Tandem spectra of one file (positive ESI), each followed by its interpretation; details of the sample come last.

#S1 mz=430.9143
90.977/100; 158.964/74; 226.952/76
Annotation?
Probably not a sample metabolite as such: salt cluster ion, C6H6O12Na7+. tR 839 s.

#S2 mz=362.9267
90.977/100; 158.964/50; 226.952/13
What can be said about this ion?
Probably not a sample metabolite as such: salt cluster ion, C5H5O10Na6+. tR 836 s.

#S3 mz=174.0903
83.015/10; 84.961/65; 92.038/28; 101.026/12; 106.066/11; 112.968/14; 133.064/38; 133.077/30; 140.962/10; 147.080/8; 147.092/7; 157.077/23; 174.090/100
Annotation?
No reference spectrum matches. No confident formula. Losses from the precursor: HCN to 147.080. By mass alone: 133.077 C8H9N2+, 106.066 C7H8N+. tR 843 s.

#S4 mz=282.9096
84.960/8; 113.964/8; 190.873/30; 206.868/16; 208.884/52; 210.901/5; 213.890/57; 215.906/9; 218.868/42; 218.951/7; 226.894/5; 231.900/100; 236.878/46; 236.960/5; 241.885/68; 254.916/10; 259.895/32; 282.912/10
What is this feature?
Likely inorganic or metal-containing ion. tR 848 s.

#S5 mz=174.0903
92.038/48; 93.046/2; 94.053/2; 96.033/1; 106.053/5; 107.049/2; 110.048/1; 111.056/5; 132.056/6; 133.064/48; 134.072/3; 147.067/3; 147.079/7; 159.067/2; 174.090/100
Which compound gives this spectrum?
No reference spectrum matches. No confident formula. Losses from the precursor: HCN to 147.079. By mass alone: 134.072 C7H8N3+, 132.056 C7H6N3+. tR 837 s.

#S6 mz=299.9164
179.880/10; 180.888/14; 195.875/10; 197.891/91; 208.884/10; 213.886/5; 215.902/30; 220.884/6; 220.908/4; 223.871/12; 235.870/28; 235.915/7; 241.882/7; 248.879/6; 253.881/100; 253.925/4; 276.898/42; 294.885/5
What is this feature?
Likely inorganic or metal-containing ion. tR 847 s.

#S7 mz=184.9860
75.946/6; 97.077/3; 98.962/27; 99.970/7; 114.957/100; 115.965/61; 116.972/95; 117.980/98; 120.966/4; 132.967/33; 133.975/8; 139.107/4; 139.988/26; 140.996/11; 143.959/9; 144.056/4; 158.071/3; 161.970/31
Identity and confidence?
Likely inorganic or metal-containing ion. tR 838 s.

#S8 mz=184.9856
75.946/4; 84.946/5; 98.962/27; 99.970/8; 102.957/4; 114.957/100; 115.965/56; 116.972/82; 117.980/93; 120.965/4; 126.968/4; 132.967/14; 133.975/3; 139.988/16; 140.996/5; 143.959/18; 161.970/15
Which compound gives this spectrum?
Likely inorganic or metal-containing ion. tR 844 s.

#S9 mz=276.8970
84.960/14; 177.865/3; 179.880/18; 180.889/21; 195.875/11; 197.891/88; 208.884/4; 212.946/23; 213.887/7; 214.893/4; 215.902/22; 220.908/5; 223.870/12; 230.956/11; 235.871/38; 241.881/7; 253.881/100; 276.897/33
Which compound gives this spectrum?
Likely inorganic or metal-containing ion. tR 848 s.

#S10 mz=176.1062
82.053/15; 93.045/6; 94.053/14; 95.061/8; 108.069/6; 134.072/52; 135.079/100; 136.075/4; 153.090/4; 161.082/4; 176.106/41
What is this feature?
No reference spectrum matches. No confident formula. By mass alone: 134.072 C7H8N3+. tR 837 s.

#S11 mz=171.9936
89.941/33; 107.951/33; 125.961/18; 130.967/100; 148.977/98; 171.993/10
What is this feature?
Likely inorganic or metal-containing ion. tR 847 s.

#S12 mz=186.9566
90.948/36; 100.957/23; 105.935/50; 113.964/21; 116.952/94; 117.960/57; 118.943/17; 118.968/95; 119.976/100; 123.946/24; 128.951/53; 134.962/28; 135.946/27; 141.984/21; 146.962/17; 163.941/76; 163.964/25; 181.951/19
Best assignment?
Likely inorganic or metal-containing ion. tR 846 s.

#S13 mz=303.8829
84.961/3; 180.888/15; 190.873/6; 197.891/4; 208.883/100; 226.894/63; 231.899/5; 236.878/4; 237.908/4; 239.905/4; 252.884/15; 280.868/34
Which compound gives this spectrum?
Likely inorganic or metal-containing ion. tR 850 s.

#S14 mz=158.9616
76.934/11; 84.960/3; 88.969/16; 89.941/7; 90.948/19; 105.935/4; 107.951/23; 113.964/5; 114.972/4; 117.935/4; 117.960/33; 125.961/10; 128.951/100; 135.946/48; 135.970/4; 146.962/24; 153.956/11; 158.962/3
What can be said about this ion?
Likely inorganic or metal-containing ion. tR 846 s.

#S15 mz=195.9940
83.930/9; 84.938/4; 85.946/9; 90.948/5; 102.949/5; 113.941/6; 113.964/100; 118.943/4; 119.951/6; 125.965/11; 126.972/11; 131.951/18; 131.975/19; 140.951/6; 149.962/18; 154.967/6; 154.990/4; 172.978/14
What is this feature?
Likely inorganic or metal-containing ion. tR 850 s.

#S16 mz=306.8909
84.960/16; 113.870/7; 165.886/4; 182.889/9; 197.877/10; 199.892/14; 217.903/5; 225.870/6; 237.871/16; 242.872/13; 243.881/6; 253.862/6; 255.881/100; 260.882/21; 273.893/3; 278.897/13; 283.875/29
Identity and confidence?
Likely inorganic or metal-containing ion. tR 845 s.

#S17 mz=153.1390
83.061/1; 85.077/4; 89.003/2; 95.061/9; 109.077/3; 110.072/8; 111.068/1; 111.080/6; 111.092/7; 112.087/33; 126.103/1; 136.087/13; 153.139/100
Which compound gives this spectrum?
Tentative composition C9H17N2+. This spectrum alone may not be enough to confirm it. tR 836 s.

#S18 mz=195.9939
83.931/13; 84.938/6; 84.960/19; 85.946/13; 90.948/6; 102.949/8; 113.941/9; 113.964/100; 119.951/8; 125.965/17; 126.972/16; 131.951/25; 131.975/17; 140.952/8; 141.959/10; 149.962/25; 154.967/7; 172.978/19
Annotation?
Likely inorganic or metal-containing ion. tR 845 s.

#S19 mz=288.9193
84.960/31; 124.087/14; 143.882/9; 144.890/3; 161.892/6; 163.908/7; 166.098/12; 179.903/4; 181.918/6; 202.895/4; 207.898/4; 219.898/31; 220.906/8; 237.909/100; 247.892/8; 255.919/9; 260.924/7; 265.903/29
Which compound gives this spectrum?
Likely inorganic or metal-containing ion. tR 846 s.

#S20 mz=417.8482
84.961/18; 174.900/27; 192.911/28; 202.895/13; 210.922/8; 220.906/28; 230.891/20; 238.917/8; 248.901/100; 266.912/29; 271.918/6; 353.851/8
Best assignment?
Likely inorganic or metal-containing ion. tR 848 s.

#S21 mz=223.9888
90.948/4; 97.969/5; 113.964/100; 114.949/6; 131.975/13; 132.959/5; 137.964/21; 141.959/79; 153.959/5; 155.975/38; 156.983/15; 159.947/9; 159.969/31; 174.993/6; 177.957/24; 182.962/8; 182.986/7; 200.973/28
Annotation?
Likely inorganic or metal-containing ion. tR 845 s.

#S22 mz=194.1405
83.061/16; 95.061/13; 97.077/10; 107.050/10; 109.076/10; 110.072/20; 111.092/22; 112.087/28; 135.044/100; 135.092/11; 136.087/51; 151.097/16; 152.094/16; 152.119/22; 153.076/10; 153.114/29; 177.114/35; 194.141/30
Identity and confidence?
Tentative composition C9H16N5+. tR 841 s.

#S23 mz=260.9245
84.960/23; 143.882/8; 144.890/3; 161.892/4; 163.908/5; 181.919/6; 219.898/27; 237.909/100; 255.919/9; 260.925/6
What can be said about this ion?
Likely inorganic or metal-containing ion. tR 849 s.

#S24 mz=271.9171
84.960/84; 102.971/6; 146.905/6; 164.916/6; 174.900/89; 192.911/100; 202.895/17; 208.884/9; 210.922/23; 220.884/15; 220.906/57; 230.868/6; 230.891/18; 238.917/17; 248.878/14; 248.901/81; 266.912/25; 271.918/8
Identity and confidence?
Likely inorganic or metal-containing ion. tR 851 s.

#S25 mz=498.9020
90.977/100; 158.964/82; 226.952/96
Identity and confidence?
Probably not a sample metabolite as such: salt cluster ion, C7H3O10F6Na6+. tR 836 s.

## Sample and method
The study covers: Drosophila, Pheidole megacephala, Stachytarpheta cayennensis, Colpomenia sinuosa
Mass spectrometer: Q Exactive
Latitude and longitude as deposited: 21.64 N, 158.07 W
Extract: methanol-water (7:3)
Method: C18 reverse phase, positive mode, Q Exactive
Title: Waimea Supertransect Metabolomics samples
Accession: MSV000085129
